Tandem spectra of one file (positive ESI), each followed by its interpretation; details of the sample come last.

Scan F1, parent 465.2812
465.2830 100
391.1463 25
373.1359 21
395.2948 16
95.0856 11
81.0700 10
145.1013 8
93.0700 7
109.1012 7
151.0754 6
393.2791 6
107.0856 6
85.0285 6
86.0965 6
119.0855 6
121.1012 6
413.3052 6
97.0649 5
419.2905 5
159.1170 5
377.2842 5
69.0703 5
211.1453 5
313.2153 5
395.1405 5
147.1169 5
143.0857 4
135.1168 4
Small ions: 159.1170 C12H15+, 147.1169 C11H15+, 145.1013 C11H13+, 143.0857 C11H11+, 135.1168 C10H15+, 121.1012 C9H13+, 119.0855 C9H11+, 109.1012 C8H13+, 107.0856 C8H11+, 97.0649 C6H9O+, 95.0856 C7H11+, 93.0700 C7H9+, 86.0965 C5H12N+, 85.0285 C4H5O2+, 81.0700 C6H9+, 69.0703 C5H9+. Often a marker: 86.0965 (leucine or isoleucine immonium); isomers are possible. No formula scored well. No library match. Eluted at 5.4 min.

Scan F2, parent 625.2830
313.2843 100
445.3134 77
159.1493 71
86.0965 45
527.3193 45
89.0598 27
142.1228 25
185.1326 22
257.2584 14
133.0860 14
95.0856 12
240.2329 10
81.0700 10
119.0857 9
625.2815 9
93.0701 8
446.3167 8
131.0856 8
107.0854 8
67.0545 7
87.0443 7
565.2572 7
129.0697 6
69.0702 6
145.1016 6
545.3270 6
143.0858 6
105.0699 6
Small ions: 159.1493 C8H19N2O+, 145.1016 C11H13+, 143.0858 C11H11+, 142.1228 C8H16NO+, 133.0860 C6H13O3+, 131.0856 C10H11+, 129.0697 C10H9+, 119.0857 C9H11+, 107.0854 C8H11+, 105.0699 C8H9+, 95.0856 C7H11+, 93.0701 C7H9+, 89.0598 C4H9O2+, 87.0443 C4H7O2+, 86.0965 C5H12N+, 81.0700 C6H9+, 69.0702 C5H9+, 67.0545 C5H7+. Often a marker: 89.0598 (polyethylene glycol unit), 86.0965 (leucine or isoleucine immonium); isomers are possible. No formula scored well. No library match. Eluted at 5.5 min.

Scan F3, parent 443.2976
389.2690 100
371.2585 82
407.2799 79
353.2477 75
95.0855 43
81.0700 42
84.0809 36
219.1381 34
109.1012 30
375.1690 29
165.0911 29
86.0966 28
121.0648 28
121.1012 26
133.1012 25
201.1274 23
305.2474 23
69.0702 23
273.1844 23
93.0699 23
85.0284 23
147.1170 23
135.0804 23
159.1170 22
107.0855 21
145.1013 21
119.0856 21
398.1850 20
Small ions: 159.1170 C12H15+, 147.1170 C11H15+, 145.1013 C11H13+, 133.1012 C10H13+, 121.1012 C9H13+, 119.0856 C9H11+, 109.1012 C8H13+, 107.0855 C8H11+, 95.0855 C7H11+, 93.0699 C7H9+, 86.0966 C5H12N+, 85.0284 C4H5O2+, 84.0809 C5H10N+, 81.0700 C6H9+, 69.0702 C5H9+. Often a marker: 86.0966 (leucine or isoleucine immonium), 84.0809 (lysine or pipecolate immonium); isomers are possible. No formula scored well. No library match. Eluted at 5.4 min.

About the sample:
Species: Homo sapiens
Acquired on: Q Exactive
Study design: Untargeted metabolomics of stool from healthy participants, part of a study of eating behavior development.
Clinical group: healthy
Extract: ethanol-water (9:1)
Material: stool
Method: C18 RP-UHPLC, Q Exactive, positive mode
Title: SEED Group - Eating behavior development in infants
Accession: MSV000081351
